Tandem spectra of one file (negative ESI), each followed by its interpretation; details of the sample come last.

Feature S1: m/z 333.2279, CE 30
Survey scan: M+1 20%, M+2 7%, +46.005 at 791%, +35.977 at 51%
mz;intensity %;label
275.1494;53;C13H23O6- loss of C4H10
333.2272;100;C17H33O6- precursor
Ion formula C17H33O6-; adduct and structure open. A better scan would help confirm this. Confidence 0.90. Retention time: 6.9 min.

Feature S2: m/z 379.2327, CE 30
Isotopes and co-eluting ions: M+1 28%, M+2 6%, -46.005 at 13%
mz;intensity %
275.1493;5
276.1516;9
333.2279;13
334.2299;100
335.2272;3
Best ion formula, uncertain: C18H35O8-. Another ion of the same compound would help confirm this. Some main peaks are unassigned, so the spectrum may be mixed. Retention time: 6.9 min.

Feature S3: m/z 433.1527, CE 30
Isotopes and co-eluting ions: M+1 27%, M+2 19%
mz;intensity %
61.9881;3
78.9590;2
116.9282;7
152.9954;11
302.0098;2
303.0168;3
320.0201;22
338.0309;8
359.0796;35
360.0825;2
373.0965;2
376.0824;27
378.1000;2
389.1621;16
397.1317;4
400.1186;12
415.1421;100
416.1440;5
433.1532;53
Tentative formulas, best first: C22H26ClN2O5- (score 0.38, explains 77%); C21H26N2O6P- (score 0.36, explains 77%); C19H29O9S- (score 0.23, explains 69%). Mass differences fit H2O to 415.1421, CO2 to 389.1621. Retention time: 6.9 min.

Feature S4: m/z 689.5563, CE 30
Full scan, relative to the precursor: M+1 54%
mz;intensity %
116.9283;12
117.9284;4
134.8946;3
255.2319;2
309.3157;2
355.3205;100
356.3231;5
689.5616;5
Tentative formulas, best first: C39H77O9- (score 0.84, explains 53%); C40H73N4O5- (score 0.14, explains 58%). Retention time: 6.9 min.

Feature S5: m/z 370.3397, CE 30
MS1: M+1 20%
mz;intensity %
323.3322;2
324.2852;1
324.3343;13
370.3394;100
Ion formula C23H45O3-; adduct and structure open. The selected precursor is its M+1 isotope peak. Retention time: 7.0 min.

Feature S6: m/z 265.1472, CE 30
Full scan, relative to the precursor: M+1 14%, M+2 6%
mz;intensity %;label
96.9599;10;HO4S-
116.9280;1;
265.1472;100;C12H25O4S- precursor
Dodecyl sulfate, CCCCCCCCCCCCOS(=O)(=O)O or a close isomer (C12H26O4S, [M-H]-). Confidence 0.91. Retention time: 7.0 min.
Structure candidates for C12H26O4S [M-H]-, most likely first: 0.91 Dodecyl sulfate, CCCCCCCCCCCCOS(=O)(=O)O; 0.09 not listed

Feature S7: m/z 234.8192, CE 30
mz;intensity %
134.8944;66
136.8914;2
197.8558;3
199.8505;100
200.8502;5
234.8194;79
Reads as inorganic or metal-containing ion. Confidence 0.80. Retention time: 7.0 min.

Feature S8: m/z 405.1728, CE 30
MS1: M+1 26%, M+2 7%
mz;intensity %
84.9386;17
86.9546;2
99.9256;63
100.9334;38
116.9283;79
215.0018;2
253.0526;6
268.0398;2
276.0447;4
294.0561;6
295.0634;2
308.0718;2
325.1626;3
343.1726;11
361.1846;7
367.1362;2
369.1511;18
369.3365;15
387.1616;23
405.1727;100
Mass differences fit H2O to 387.1616, 2 H2O to 369.1511. Retention time: 7.0 min.

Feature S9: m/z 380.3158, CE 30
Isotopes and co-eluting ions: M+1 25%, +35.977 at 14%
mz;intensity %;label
99.9256;2;
116.0714;77;C5H10NO2-
116.9281;4;
117.9280;2;
334.2303;11;
336.3261;10;C22H42NO- loss of CO2
380.3159;100;C23H42NO3- precursor
Tentatively the lipid FA 18:1 amide of norvaline (C23H43NO3, [M-H]-). Confidence 0.55. Retention time: 7.0 min.

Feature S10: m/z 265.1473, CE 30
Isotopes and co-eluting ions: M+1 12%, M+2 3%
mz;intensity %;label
96.9599;10;HO4S-
116.9281;2;
265.1472;100;C12H25O4S- precursor
Dodecyl sulfate, CCCCCCCCCCCCOS(=O)(=O)O or a close isomer (C12H26O4S, [M-H]-). Confidence 0.91. Retention time: 7.0 min.
Structure candidates for C12H26O4S [M-H]-, most likely first: 0.91 Dodecyl sulfate, CCCCCCCCCCCCOS(=O)(=O)O; 0.09 not listed

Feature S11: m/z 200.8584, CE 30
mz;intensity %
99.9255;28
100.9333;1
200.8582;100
Reads as inorganic or metal-containing ion. A better scan would help confirm this. Confidence 0.61. Retention time: 7.1 min.

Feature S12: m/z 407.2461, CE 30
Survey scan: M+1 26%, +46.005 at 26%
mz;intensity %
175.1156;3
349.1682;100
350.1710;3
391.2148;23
Tentative formulas, best first: C20H39O6S- (score 0.27, explains 86%). Retention time: 7.1 min.

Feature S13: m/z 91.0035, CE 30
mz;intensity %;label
44.9981;100;CHO2- loss of CH2O2
67.4648;2;
68.4950;2;
Ion formula C2H3O4-; adduct and structure open. A better scan would help confirm this. Confidence 0.93. Retention time: 7.1 min.

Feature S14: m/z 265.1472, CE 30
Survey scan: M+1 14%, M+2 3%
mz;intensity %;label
96.9600;11;HO4S-
116.9279;2;
265.1472;100;C12H25O4S- precursor
Dodecyl sulfate, CCCCCCCCCCCCOS(=O)(=O)O or a close isomer (C12H26O4S, [M-H]-). Class: Organic sulfuric acids and derivatives. Confidence 0.91. Retention time: 7.1 min.
Structure candidates for C12H26O4S [M-H]-, most likely first: 0.91 Dodecyl sulfate, CCCCCCCCCCCCOS(=O)(=O)O; 0.09 not listed

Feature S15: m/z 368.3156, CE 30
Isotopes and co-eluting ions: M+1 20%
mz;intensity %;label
130.0870;78;C6H12NO2-
323.3308;3;
324.3273;8;C21H42NO- loss of CO2
368.3159;100;C22H42NO3- precursor
Best ion formula, uncertain: C22H42NO3-. Class: Carboxylic acids and derivatives. Confidence 0.81. Retention time: 7.1 min.
Structure candidates for C22H43NO3 [M-H]-, most likely first: 0.16 Leu-C16:0, CCCCCCCCCCCCCCCC(=O)NC(CC(C)C)C(=O)O; 0.08 N-Palmitoyl isoleucine, CCCCCCCCCCCCCCCC(=O)NC(C(=O)O)C(C)CC; 0.76 not listed

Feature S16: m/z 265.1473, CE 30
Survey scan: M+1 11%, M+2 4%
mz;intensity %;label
96.9599;8;HO4S-
116.9284;2;
265.1473;100;C12H25O4S- precursor
Dodecyl sulfate, CCCCCCCCCCCCOS(=O)(=O)O or a close isomer (C12H26O4S, [M-H]-). Confidence 0.91. Retention time: 7.2 min.
Structure candidates for C12H26O4S [M-H]-, most likely first: 0.91 Dodecyl sulfate, CCCCCCCCCCCCOS(=O)(=O)O; 0.09 not listed

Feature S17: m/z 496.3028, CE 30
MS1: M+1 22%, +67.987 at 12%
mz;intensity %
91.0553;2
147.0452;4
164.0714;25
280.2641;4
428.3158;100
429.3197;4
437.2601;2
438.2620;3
Best ion formula, uncertain: C23H47NO8P-. Retention time: 7.2 min.

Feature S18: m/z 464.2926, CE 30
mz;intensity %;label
96.9600;78;
112.0455;4;
164.0714;34;C9H10NO2-
373.8763;5;
428.3149;100;C27H42NO3- loss of HCl
Tentatively the lipid FA 18:1 amide of phenylalanine (C27H43NO3, [M+Cl]-). Confidence 0.55. Retention time: 7.2 min.

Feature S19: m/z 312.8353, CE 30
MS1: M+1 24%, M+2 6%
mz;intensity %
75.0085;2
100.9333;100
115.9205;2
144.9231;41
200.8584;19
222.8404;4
Reads as inorganic or metal-containing ion. Confidence 0.80. Retention time: 7.2 min.

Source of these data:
Organism or sample type: Mus musculus
Instrument: Thermo Orbitrap Exploris 120
Extract: 80% methanol-water
Time: 8 weeks
Dose: 12 mg/kg
Strain: C57BL/6J
Treatment: sodium fluoride (gavage)
Material: ileal contents
Dataset: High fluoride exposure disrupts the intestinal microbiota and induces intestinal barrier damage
